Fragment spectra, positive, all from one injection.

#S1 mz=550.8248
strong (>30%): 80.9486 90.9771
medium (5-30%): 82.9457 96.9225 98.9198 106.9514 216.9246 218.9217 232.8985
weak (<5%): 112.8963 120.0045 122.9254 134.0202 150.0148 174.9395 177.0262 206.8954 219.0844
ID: Likely inorganic or metal-containing ion. Estimated probability 0.65.

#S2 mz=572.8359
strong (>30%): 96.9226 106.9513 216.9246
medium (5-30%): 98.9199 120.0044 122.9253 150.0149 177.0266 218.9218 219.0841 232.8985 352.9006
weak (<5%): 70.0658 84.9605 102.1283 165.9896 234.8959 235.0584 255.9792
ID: Likely inorganic or metal-containing ion. Estimated probability 0.65.

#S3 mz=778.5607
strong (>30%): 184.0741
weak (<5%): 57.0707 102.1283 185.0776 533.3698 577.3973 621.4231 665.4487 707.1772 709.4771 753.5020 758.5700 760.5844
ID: Assigned ions: 184.0741 C5H15NO4P+, 102.1283 C6H16N+. A weak lead: PS 35:0, C41H80NO10P, [M+H]+. Estimated probability 0.67.

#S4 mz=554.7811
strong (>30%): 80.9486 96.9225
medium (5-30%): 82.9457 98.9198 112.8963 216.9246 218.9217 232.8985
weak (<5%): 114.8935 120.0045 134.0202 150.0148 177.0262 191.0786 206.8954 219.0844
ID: Likely inorganic or metal-containing ion. Estimated probability 0.65.

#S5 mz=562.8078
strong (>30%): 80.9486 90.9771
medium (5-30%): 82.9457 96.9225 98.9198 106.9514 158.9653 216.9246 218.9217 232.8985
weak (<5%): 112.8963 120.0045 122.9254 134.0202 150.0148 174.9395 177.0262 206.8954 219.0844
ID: Likely inorganic or metal-containing ion. Estimated probability 0.65.

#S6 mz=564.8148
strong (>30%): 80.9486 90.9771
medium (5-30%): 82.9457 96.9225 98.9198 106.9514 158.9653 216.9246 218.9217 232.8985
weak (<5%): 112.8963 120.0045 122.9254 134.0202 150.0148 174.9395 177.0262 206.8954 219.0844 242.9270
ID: Likely inorganic or metal-containing ion. Estimated probability 0.65.

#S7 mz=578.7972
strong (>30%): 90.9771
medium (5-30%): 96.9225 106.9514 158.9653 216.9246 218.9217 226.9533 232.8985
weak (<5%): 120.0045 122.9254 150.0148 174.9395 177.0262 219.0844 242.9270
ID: Likely inorganic or metal-containing ion. Estimated probability 0.65.

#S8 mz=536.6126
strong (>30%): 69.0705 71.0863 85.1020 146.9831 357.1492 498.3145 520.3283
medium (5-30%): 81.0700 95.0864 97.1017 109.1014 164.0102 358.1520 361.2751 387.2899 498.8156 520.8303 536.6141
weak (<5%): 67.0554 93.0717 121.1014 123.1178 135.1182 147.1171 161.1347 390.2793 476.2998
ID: Best ion formula, uncertain: C37H78N+. Some main peaks are unassigned, so the spectrum may be mixed.

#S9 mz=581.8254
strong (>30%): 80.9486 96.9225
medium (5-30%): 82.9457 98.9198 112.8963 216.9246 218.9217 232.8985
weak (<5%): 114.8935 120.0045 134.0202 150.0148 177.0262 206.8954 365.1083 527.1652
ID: Likely inorganic or metal-containing ion. Estimated probability 0.65.

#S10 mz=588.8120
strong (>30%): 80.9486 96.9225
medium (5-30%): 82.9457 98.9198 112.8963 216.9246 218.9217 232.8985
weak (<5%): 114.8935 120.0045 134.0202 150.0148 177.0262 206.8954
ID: Likely inorganic or metal-containing ion. Estimated probability 0.65.

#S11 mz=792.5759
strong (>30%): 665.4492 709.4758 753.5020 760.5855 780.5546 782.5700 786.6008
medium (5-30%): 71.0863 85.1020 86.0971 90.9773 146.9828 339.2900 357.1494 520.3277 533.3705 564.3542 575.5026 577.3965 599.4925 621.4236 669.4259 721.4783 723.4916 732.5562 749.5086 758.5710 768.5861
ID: Fragment formulas: 575.5026 C37H67O4+, 339.2900 C21H39O3+, 85.1020 C6H13+, 71.0863 C5H11+. Best ion formula, uncertain: C42H83NO10P+. Some main peaks are unassigned, so the spectrum may be mixed.

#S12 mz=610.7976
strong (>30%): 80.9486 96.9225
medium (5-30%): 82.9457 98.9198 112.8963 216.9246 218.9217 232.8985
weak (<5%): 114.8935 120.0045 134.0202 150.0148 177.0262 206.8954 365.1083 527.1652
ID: Likely inorganic or metal-containing ion. Estimated probability 0.65.

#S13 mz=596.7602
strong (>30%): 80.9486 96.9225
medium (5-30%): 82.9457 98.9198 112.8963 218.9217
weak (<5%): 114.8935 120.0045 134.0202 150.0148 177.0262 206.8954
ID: Likely inorganic or metal-containing ion. Estimated probability 0.65.

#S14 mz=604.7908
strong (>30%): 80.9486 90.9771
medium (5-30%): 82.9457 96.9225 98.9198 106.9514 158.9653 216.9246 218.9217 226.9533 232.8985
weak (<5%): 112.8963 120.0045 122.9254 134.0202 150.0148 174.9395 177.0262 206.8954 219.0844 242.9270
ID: Likely inorganic or metal-containing ion. Estimated probability 0.80.

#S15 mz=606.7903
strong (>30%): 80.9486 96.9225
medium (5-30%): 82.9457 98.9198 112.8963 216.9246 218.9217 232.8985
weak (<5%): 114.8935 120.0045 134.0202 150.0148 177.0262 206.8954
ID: Likely inorganic or metal-containing ion. Estimated probability 0.80.

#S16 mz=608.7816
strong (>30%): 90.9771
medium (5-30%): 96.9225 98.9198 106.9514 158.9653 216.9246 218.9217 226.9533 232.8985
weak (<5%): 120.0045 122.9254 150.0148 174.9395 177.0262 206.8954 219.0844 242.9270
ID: Likely inorganic or metal-containing ion. Estimated probability 0.65.

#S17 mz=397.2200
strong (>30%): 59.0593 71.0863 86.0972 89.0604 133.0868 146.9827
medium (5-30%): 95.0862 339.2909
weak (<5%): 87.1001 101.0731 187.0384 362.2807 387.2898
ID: Best ion formula, uncertain: C17H29N6O5+. The call may need more than this one scan. Estimated probability 0.55.

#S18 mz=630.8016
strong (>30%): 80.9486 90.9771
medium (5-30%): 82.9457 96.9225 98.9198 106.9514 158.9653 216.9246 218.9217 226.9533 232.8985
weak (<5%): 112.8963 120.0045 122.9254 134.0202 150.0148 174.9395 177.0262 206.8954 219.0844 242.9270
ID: Likely inorganic or metal-containing ion. Estimated probability 0.65.

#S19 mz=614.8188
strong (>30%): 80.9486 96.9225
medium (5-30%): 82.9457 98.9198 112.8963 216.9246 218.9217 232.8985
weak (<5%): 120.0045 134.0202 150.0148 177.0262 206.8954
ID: Likely inorganic or metal-containing ion. Estimated probability 0.65.
